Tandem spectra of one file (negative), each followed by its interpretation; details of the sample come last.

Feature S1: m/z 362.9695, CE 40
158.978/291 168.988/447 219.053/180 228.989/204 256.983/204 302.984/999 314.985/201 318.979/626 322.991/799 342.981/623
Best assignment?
Mass differences fit CO2 to 318.979. Formula: undetermined. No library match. The spectrum may be mixed. RT 393 s.

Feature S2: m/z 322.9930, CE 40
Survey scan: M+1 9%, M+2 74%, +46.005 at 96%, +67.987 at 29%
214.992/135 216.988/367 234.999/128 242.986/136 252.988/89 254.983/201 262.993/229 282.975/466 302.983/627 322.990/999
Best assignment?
Tentative composition C11H4F5N2O2S-. Estimated probability 0.64. RT 395 s.

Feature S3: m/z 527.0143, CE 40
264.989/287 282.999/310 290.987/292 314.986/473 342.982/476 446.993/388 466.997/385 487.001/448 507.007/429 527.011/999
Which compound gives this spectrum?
Mass differences fit HF to 507.007. Formula: undetermined. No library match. The spectrum may be mixed. RT 395 s.

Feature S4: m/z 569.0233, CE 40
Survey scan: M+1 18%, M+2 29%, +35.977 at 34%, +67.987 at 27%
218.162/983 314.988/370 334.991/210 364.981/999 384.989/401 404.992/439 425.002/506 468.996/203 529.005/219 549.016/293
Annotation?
Mass differences fit HF to 549.016. Formula: undetermined. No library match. RT 404 s.

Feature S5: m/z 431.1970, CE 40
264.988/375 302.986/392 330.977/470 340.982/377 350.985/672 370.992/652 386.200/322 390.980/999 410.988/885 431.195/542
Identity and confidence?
Tentative composition C18H37ClO7P-. Another ion of the same compound would help confirm this. Much of the strong signal is not assigned to this ion. The spectrum may be mixed. RT 405 s.

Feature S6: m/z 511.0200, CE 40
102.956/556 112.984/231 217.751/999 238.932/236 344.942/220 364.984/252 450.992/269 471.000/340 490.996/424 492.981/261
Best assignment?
Reads as inorganic or metal-containing ion. This scan alone may not settle the call. Estimated probability 0.78. The spectrum may be mixed. RT 409 s.

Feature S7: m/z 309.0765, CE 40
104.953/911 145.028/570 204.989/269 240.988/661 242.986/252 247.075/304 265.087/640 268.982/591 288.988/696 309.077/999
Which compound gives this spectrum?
Mass differences fit CO2 to 265.087. C18H13O5-; most likely C18H14O5 as [M-H]-. No structure assigned. The spectrum may be mixed. RT 412 s.

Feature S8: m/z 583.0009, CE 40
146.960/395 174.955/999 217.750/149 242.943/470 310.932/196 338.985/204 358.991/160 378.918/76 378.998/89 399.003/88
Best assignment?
Reads as inorganic or metal-containing ion. Estimated probability 0.80. The spectrum may be mixed. RT 414 s.

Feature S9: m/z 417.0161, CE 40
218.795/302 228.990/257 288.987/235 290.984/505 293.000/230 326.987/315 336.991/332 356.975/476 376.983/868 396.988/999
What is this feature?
Ranked ion formulas (unconfirmed): C13H13N4O8S2- (91% of fragment height). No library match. The spectrum may be mixed. RT 422 s.

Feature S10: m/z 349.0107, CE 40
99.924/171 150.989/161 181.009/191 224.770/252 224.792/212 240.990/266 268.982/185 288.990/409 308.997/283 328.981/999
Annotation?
Mass differences fit C2H4O2 to 288.990. Ranked ion formulas (unconfirmed): C9H11N4O7P2- (60% of fragment height). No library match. The spectrum may be mixed. RT 438 s.

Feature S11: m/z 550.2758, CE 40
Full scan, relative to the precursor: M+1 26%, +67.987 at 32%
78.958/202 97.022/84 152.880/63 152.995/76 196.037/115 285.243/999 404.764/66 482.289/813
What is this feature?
Tentatively the lipid LPE 17:0;O (C22H46NO8P, [M-H+HCOONa]-). Another ion of the same compound would help confirm this. Estimated probability 0.60. RT 440 s.

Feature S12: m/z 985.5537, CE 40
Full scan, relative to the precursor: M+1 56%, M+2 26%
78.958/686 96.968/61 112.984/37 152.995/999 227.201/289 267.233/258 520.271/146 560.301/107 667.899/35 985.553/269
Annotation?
Probably PE 18:1, C23H44NO8P, as [2M-H]-. Another ion of the same compound would help confirm this. Estimated probability 0.84. RT 444 s.

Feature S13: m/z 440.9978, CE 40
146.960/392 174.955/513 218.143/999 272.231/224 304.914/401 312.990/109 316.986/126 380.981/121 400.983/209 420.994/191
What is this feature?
Reads as inorganic or metal-containing ion. Estimated probability 0.80. The spectrum may be mixed. RT 447 s.

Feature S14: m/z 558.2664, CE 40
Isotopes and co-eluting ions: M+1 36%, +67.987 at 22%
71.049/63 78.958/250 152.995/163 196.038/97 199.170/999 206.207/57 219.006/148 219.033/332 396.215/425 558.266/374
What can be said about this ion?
Mass differences fit C6H10O5 to 396.215. Ranked ion formulas (unconfirmed): C23H45NO12P- (90% of fragment height). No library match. RT 449 s.

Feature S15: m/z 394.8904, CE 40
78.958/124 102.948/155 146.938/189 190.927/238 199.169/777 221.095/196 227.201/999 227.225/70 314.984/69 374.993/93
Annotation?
Reads as inorganic or metal-containing ion. This scan alone may not settle the call. Estimated probability 0.78. The spectrum may be mixed. RT 449 s.

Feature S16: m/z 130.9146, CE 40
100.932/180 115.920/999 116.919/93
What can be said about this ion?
Reads as inorganic or metal-containing ion. Estimated probability 0.80. The spectrum may be mixed. RT 450 s.

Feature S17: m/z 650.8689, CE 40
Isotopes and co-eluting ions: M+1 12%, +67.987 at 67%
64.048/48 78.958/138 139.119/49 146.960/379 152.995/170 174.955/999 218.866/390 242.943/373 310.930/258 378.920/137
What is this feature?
Reads as inorganic or metal-containing ion. Estimated probability 0.80. RT 451 s.

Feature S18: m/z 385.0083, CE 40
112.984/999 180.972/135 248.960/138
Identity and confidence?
Ranked ion formulas (unconfirmed): C15H14ClN2O4S2- (95% of fragment height). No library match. The spectrum may be mixed. RT 455 s.

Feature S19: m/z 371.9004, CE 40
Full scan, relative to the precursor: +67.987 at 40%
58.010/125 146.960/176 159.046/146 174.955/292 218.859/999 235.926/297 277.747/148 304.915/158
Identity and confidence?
Reads as inorganic or metal-containing ion. Estimated probability 0.65. RT 457 s.

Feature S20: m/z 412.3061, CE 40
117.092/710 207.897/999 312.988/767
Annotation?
Tentative composition C23H42NO5-. Much of the strong signal is not assigned to this ion. The spectrum may be mixed. RT 457 s.

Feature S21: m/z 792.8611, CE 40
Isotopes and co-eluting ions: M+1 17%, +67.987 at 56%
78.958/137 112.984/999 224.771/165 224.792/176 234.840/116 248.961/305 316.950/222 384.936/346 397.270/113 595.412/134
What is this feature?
Reads as salt cluster ion (C12H8O20F6Na9-). Estimated probability 0.64. RT 468 s.

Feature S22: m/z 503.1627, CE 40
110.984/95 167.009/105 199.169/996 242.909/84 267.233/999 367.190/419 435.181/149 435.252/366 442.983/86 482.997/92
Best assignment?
Ranked ion formulas (unconfirmed): C17H32N2O13P- (66% of fragment height). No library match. The spectrum may be mixed. RT 470 s.

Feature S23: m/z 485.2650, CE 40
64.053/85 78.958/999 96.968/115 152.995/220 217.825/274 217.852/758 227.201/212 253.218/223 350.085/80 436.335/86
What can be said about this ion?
C23H43NaO7P-; most likely C23H45O7P as [M+Na-2H]-. No structure assigned. Likely class: Glycerophospholipids. Another ion of the same compound would help confirm this. Estimated probability 0.87. The spectrum may be mixed. RT 471 s.

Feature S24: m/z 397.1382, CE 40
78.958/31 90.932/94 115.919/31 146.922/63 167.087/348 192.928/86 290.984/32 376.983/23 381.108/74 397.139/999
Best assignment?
Ranked ion formulas (unconfirmed): C19H26O7P- (43% of fragment height). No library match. The spectrum may be mixed. RT 474 s.

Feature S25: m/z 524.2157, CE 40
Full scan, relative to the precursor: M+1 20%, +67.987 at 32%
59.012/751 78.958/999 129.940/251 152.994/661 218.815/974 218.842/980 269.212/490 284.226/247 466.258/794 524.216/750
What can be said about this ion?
Formula: undetermined. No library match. RT 475 s.

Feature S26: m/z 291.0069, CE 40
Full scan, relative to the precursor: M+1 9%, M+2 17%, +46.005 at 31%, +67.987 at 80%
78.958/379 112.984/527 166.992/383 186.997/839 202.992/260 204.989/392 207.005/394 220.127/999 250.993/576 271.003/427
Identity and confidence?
Formula: undetermined. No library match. RT 477 s.

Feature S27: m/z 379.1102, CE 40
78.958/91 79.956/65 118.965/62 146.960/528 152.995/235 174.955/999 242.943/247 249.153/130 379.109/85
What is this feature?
Ranked ion formulas (unconfirmed): C10H24N2O11P- (63% of fragment height). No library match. The spectrum may be mixed. RT 482 s.

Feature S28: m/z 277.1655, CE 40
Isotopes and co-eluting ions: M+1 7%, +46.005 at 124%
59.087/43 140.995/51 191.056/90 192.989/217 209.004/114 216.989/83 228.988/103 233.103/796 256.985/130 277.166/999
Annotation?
Ranked ion formulas (unconfirmed): C13H25O6- (39% of fragment height). Top candidate: [M-H]- of C13H26O6. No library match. RT 486 s.

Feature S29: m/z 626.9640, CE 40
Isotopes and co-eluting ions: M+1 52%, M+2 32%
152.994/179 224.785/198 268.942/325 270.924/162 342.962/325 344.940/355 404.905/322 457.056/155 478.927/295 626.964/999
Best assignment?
Reads as inorganic or metal-containing ion. Estimated probability 0.80. RT 486 s.

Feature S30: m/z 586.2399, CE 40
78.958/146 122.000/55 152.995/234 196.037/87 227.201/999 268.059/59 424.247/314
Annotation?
Ranked ion formulas (unconfirmed): C27H41NO11P- (94% of fragment height). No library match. The spectrum may be mixed. RT 490 s.

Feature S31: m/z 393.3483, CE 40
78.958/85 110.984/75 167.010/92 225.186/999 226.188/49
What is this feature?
Ranked ion formulas (unconfirmed): C24H45N2O2- (43% of fragment height). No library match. The spectrum may be mixed. RT 500 s.

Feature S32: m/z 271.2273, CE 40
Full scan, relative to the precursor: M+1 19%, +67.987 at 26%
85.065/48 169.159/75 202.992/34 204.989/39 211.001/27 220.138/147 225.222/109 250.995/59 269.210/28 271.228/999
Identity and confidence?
Mass differences fit CH2O2 to 225.222. The ion is C16H31O3-. RT 502 s.

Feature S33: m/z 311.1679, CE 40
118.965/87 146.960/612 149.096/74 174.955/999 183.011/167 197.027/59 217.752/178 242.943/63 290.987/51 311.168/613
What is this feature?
Tentative composition C17H27O3S-. Much of the strong signal is not assigned to this ion. The spectrum may be mixed. RT 502 s.

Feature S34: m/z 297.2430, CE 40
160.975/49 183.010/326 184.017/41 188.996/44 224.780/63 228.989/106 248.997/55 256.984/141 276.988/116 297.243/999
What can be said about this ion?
Tentative composition C18H33O3-. The call may need more than this one scan. The spectrum may be mixed. RT 504 s.

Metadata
Source: Edwardsiella tarda
Instrument: Agilent 6470A
Preparation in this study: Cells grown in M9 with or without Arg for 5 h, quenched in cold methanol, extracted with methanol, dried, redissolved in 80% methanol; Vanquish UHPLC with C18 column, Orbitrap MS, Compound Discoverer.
Material: Bacterial cells
Time: 5 h
Strain: ATCC 15947
Treatment: control (no arginine)
Medium: M9 minimal medium
Study: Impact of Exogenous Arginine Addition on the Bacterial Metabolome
